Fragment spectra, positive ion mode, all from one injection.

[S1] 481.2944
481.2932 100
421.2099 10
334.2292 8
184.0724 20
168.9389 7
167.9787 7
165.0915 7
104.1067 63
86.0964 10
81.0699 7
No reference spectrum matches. Formula: undetermined. Small ions: 165.0915 C10H13O2+, 104.1067 C5H14NO+, 86.0964 C5H12N+, 81.0699 C6H9+. Often a marker: 104.1067 (choline); isomers are possible. Observed at 381 s.

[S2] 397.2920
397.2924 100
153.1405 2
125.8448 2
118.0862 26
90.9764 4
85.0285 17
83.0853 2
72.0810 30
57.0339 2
Ion formula C21H42NaO5+; adduct and structure open. This ion alone may not settle the call. Observed at 382 s.

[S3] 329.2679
279.2313 67 C18H31O2+ loss of CH6O2
113.0960 55 C7H13O+
109.1012 38 C8H13+
99.0804 46 C6H11O+
95.0855 100 C7H11+
90.9766 52
85.1012 41 C6H13+
81.0700 78 C6H9+
71.0857 44 C5H11+
67.0546 48 C5H7+
A weak lead: FA 18:1;O2 methyl ester, C19H36O4, [M+H]+. Observed at 383 s.

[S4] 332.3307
332.3302 37 precursor
212.2377 9 C14H30N+ loss of C9H12
149.0599 20
128.9533 19
119.0855 100 C9H11+
95.0858 6 C7H11+
81.0698 6 C6H9+
76.0395 6
72.0810 7 C4H10N+
58.0656 7 C3H8N+
Likely dodecyl-[(4-ethylphenyl)methyl]-dimethylazanium, CCCCCCCCCCCC[N+](C)(C)Cc1ccc(CC)cc1 or a close isomer (C23H42N, [M]+). Likely class: Benzene and substituted derivatives. Observed at 383 s.
Structure candidates for C23H42N [M]+, most likely first: dodecyl-[(4-ethylphenyl)methyl]-dimethylazanium, CCCCCCCCCCCC[N+](C)(C)Cc1ccc(CC)cc1: 73% | none of these: 27%

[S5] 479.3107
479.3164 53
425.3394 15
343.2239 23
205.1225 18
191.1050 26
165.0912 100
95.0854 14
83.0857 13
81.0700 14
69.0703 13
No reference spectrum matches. Formula: undetermined. Small ions: 95.0854 C7H11+, 83.0857 C6H11+, 81.0700 C6H9+, 69.0703 C5H9+. Observed at 383 s.

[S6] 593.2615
593.2603 77 precursor
308.1248 82 C17H19NNaO3+
304.1726 18 C12H27NNaO6+
303.1633 36
302.1574 100 C12H25NNaO6+
301.1538 88 C17H21N2O3+
181.1055 33
180.1020 80 C10H14NO2+
133.0858 14
89.0597 27
Best ion formula, uncertain: C34H38N2NaO6+. Observed at 383 s.

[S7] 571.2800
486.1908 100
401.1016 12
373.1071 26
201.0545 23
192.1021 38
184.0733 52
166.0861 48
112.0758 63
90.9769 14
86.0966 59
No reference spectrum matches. Ranked ion formulas (unconfirmed): C34H39N2O6+, score 0.21. Small ions: 112.0758 C6H10NO+, 86.0966 C5H12N+. Observed at 384 s.

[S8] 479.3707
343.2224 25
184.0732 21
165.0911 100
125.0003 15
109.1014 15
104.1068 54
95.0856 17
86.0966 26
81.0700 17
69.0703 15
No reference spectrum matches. Formula: undetermined. Small ions: 109.1014 C8H13+, 104.1068 C5H14NO+, 95.0856 C7H11+, 86.0966 C5H12N+, 81.0700 C6H9+, 69.0703 C5H9+. Often a marker: 104.1068 (choline); isomers are possible. Observed at 384 s.

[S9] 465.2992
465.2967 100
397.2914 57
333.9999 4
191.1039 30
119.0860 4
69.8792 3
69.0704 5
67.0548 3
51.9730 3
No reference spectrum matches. Formula: undetermined. Small ions: 119.0860 C9H11+, 69.0704 C5H9+, 67.0548 C5H7+. Observed at 385 s.

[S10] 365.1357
365.1364 100 precursor
243.0989 2 C13H16NaO3+ loss of C7H6O2
161.1322 2 C12H17+
106.9964 1
105.0007 2
90.9767 5
81.0700 2 C6H9+
73.0286 4 C3H5O2+
71.0857 2 C5H11+
57.0703 3 C4H9+
Best ion formula, uncertain: C20H22NaO5+. Observed at 385 s.

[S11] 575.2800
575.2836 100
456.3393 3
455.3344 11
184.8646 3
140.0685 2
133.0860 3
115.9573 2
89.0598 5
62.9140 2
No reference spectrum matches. Formula: undetermined. Small ions: 133.0860 C6H13O3+, 89.0598 C4H9O2+. Often a marker: 133.0860 (polyethylene glycol unit), 89.0598 (polyethylene glycol unit); isomers are possible. Observed at 386 s.

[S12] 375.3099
339.2892 99 C21H39O3+ loss of 2 H2O
265.2521 100 C18H33O+ loss of C3H10O4
247.2422 74 C18H31+ loss of C3H12O5
135.1167 63 C10H15+
121.1011 81 C9H13+
109.1011 42 C8H13+
95.0855 59 C7H11+
83.0855 39 C6H11+
81.0700 45 C6H9+
69.0701 43 C5H9+
Likely the lipid MG 18:0;O (C21H42O5, [M+H]+). Observed at 386 s.

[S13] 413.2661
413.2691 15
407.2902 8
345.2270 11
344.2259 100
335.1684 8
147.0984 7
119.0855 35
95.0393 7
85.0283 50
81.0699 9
Ion formula C21H42KO5+; adduct and structure open. This ion alone may not settle the call. Observed at 386 s.

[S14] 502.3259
502.3211 12 precursor
449.3037 4 C23H46O6P+ loss of CH4NNa
444.2570 5
443.2533 53 C21H41NaO6P+ loss of C3H9N
431.2942 15
337.2513 4
146.9821 5 C2H5NaO4P+
105.1104 3
104.1069 100 C5H14NO+
86.0965 22 C5H12N+
Ion C24H50NNaO6P+, likely [M+Na]+ of C24H50NO6P; structure open. Likely class: Glycerophospholipids. Observed at 387 s.

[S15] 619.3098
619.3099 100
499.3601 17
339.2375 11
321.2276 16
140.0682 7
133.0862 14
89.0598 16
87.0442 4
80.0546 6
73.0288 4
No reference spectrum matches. Formula: undetermined. Small ions: 133.0862 C6H13O3+, 89.0598 C4H9O2+, 87.0442 C4H7O2+, 73.0288 C3H5O2+. Often a marker: 133.0862 (polyethylene glycol unit), 89.0598 (polyethylene glycol unit); isomers are possible. Observed at 387 s.

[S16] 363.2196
321.2271 7
177.0216 25 C6H9O4S+ loss of C12H26O
158.9639 8
105.0004 98 C3H5O2S+
90.9766 14
85.1013 34 C6H13+
73.0286 100 C3H5O2+
71.0858 53 C5H11+
57.0703 52 C4H9+
55.0183 13 C3H3O+
Best ion formula, uncertain: C18H35O5S+. Observed at 388 s.
Structure candidates for C18H34O5S [M+H]+, most likely first: CCCCCCCCCCCCOC(=O)CCS(=O)CCC(=O)O (in silico): 17% | none of these: 83%

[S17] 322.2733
121.1011 6 C9H13+
109.1011 6 C8H13+
107.0855 5 C8H11+
95.0855 11 C7H11+
93.0699 8 C7H9+
81.0700 12 C6H9+
79.0544 4 C6H7+
69.0702 4 C5H9+
67.0545 8 C5H7+
62.0604 100 C2H8NO+
A weak lead: NAE 18:3, C20H35NO2, [M+H]+. Observed at 388 s.

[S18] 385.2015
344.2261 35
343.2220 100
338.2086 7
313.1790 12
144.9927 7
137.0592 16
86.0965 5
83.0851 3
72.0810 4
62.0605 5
Best ion formula, uncertain: C18H34NaO5S+. This ion alone may not settle the call. Some main peaks are unassigned, so the spectrum may be mixed. Observed at 388 s.

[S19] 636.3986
556.4441 7
539.4140 18 C28H59O9+ loss of H3NO3S
257.2473 8 C16H33O2+
177.1121 17 C8H17O4+
133.0859 49 C6H13O3+
89.0597 100 C4H9O2+
85.1012 19 C6H13+
73.0650 6 C4H9O+
71.0858 22 C5H11+
57.0703 19 C4H9+
Ion C28H62NO12S+, likely [M+NH4]+ of C28H58O12S; structure open. Likely class: Organic sulfuric acids and derivatives. Observed at 390 s.
Structure candidates for C28H58O12S [M+NH4]+, most likely first: CCCCCCCCCCCCOCCOCCOCCOCCOCCOCCOCCOCCOS(=O)(=O)O: 50% | none of these: 50%

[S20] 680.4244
600.4694 7
583.4441 9 C30H63O10+ loss of H3NO3S
177.1124 15 C8H17O4+
133.0859 53 C6H13O3+
117.0909 8 C6H13O2+
89.0597 100 C4H9O2+
85.1012 19 C6H13+
73.0650 10 C4H9O+
71.0857 19 C5H11+
57.0704 22 C4H9+
Tentatively CCCCCCCCCCCCOCCOCCOCCOCCOCCOCCOCCOCCOCCOS(=O)(=O)O or a related isomer (C30H62O13S, [M+NH4]+). Likely class: Organic sulfuric acids and derivatives. Observed at 390 s.
Structure candidates for C30H62O13S [M+NH4]+, most likely first: CCCCCCCCCCCCOCCOCCOCCOCCOCCOCCOCCOCCOCCOS(=O)(=O)O: 56% | none of these: 44%

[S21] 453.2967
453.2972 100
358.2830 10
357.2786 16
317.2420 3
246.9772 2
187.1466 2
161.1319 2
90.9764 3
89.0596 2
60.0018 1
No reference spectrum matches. Formula: undetermined. Small ions: 161.1319 C12H17+, 89.0596 C4H9O2+. Observed at 392 s.

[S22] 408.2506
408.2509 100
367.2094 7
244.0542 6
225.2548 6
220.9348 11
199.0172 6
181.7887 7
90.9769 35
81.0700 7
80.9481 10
Best ion formula, uncertain: C24H35NNaO3+. This ion alone may not settle the call. Observed at 394 s.

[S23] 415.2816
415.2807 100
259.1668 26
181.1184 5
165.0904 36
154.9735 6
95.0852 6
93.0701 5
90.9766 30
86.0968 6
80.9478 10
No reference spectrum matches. Formula: undetermined. Small ions: 95.0852 C7H11+, 93.0701 C7H9+, 86.0968 C5H12N+. Often a marker: 86.0968 (leucine or isoleucine immonium); isomers are possible. Observed at 395 s.

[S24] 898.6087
291.2315 17 C19H31O2+
247.2059 15 C17H27O+
177.1120 12 C8H17O4+
147.0808 11 C10H11O+
133.0860 60 C6H13O3+
89.0598 100 C4H9O2+
87.0442 40 C4H7O2+
85.1014 22 C6H13+
71.0858 29 C5H11+
57.0704 14 C4H9+
Tentatively CCCCCCCCCc1ccc(OCCOCCOCCOCCOCCOCCOCCOCCOCCOCCOCCOCCOCCOCCOCCO)cc1 or a related isomer (C45H84O16, [M+NH4]+). Likely class: Phenol ethers. Observed at 398 s.
Structure candidates for C45H84O16 [M+NH4]+, most likely first: CCCCCCCCCc1ccc(OCCOCCOCCOCCOCCOCCOCCOCCOCCOCCOCCOCCOCCOCCOCCO)cc1: 38% | CCCCCCCCCc1ccccc1OCCOCCOCCOCCOCCOCCOCCOCCOCCOCCOCCOCCOCCOCCOCCO: 6% | CCC(C)CCC(CC)c1ccc(OCCOCCOCCOCCOCCOCCOCCOCCOCCOCCOCCOCCOCCOCCOCCO)cc1: 4% | CCCCCCC(C)(C)c1ccc(OCCOCCOCCOCCOCCOCCOCCOCCOCCOCCOCCOCCOCCOCCOCCO)cc1: 4% | CCCCCC(C)(CC)c1ccc(OCCOCCOCCOCCOCCOCCOCCOCCOCCOCCOCCOCCOCCOCCOCCO)cc1: 3% | none of these: 45%

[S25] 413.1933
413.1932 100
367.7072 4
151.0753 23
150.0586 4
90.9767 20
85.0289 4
Best ion formula, uncertain: C22H30NaO6+. Observed at 399 s.

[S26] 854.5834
291.2315 19 C19H31O2+
247.2056 19 C17H27O+
177.1125 15 C8H17O4+
133.0859 61 C6H13O3+
121.0647 14 C8H9O+
89.0597 100 C4H9O2+
87.0441 33 C4H7O2+
85.1013 20 C6H13+
71.0858 33 C5H11+
57.0704 14 C4H9+
Tentatively CCCCCCCCCc1ccc(OCCOCCOCCOCCOCCOCCOCCOCCOCCOCCOCCOCCOCCOCCO)cc1 or a related isomer (C43H80O15, [M+NH4]+). Likely class: Phenol ethers. Observed at 399 s.
Structure candidates for C43H80O15 [M+NH4]+, most likely first: CCCCCCCCCc1ccc(OCCOCCOCCOCCOCCOCCOCCOCCOCCOCCOCCOCCOCCOCCO)cc1: 33% | CCC(C)CCC(CC)c1ccc(OCCOCCOCCOCCOCCOCCOCCOCCOCCOCCOCCOCCOCCOCCO)cc1: 6% | CCCCCCC(C)(C)c1ccc(OCCOCCOCCOCCOCCOCCOCCOCCOCCOCCOCCOCCOCCOCCO)cc1: 4% | none of these: 57%

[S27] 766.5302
291.2313 22 C19H31O2+
247.2061 20 C17H27O+
177.1122 17 C8H17O4+
133.0860 64 C6H13O3+
121.0648 13 C8H9O+
89.0598 100 C4H9O2+
87.0441 25 C4H7O2+
85.1013 19 C6H13+
71.0858 37 C5H11+
57.0704 16 C4H9+
Tentatively CCCCCCCCCc1ccc(OCCOCCOCCOCCOCCOCCOCCOCCOCCOCCOCCOCCO)cc1 or a related isomer (C39H72O13, [M+NH4]+). Observed at 400 s.
Structure candidates for C39H72O13 [M+NH4]+, most likely first: CCCCCCCCCc1ccc(OCCOCCOCCOCCOCCOCCOCCOCCOCCOCCOCCOCCO)cc1: 34% | CCCCCCC(C)(C)c1ccc(OCCOCCOCCOCCOCCOCCOCCOCCOCCOCCOCCOCCO)cc1: 10% | CCC(C)CCC(CC)c1ccc(OCCOCCOCCOCCOCCOCCOCCOCCOCCOCCOCCOCCO)cc1: 6% | CCCCC(CCCC)c1ccc(OCCOCCOCCOCCOCCOCCOCCOCCOCCOCCOCCOCCO)cc1: 3% | none of these: 47%

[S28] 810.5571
291.2314 23 C19H31O2+
247.2056 18 C17H27O+
177.1123 13 C8H17O4+
133.0859 61 C6H13O3+
131.0703 11 C6H11O3+
121.0647 11 C8H9O+
89.0597 100 C4H9O2+
87.0441 32 C4H7O2+
85.1013 21 C6H13+
71.0858 31 C5H11+
Tentatively CCCCCCCCCc1ccc(OCCOCCOCCOCCOCCOCCOCCOCCOCCOCCOCCOCCOCCO)cc1 or a related isomer (C41H76O14, [M+NH4]+). Observed at 401 s.
Structure candidates for C41H76O14 [M+NH4]+, most likely first: CCCCCCCCCc1ccc(OCCOCCOCCOCCOCCOCCOCCOCCOCCOCCOCCOCCOCCO)cc1: 23% | CCCCCCC(C)(C)c1ccc(OCCOCCOCCOCCOCCOCCOCCOCCOCCOCCOCCOCCOCCO)cc1: 5% | CCC(C)CCC(CC)c1ccc(OCCOCCOCCOCCOCCOCCOCCOCCOCCOCCOCCOCCOCCO)cc1: 5% | CCCCCC(C)(CC)c1ccc(OCCOCCOCCOCCOCCOCCOCCOCCOCCOCCOCCOCCOCCO)cc1: 3% | none of these: 64%

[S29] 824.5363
291.2315 7 C19H31O2+
247.2057 12 C17H27O+
147.0658 6 C6H11O4+
133.0862 14 C6H13O3+
131.0701 11 C6H11O3+
103.0390 100 C4H7O3+
89.0598 25 C4H9O2+
87.0442 32 C4H7O2+
85.1012 15 C6H13+
71.0858 26 C5H11+
[M+NH4]+ of C41H74O15; best candidate, uncertain: CCCCCCCCCc1ccc(OCCOCCOCCOCCOCCOCCOCCOCCOCCOCCOCCOCCOCC(=O)O)cc1. Likely class: Phenol ethers. Observed at 402 s.
Structure candidates for C41H74O15 [M+NH4]+, most likely first: CCCCCCCCCc1ccc(OCCOCCOCCOCCOCCOCCOCCOCCOCCOCCOCCOCCOCC(=O)O)cc1: 63% | CCC(C)CCC(CC)c1ccc(OCCOCCOCCOCCOCCOCCOCCOCCOCCOCCOCCOCCOCC(=O)O)cc1: 6% | CCCCCCCCc1ccc(OCCOCCOCCOCCOCCOCCOCCOCCOCCOCCOCCOCCOCC(=O)OC)cc1: 3% | none of these: 28%

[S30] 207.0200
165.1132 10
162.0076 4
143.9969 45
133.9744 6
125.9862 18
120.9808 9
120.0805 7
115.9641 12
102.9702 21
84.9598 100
Reads as calcium adduct ion (CaC8H9NO3+). Observed at 404 s.

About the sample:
Source: Homo sapiens
Instrument: Q Exactive
Preparation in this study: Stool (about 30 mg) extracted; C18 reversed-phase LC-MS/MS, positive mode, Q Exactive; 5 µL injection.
Material: feces
Clinical group: inflammatory bowel disease
Method: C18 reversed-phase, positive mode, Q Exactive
Study: SEED - Hyperbaric
Keywords: stool
MassIVE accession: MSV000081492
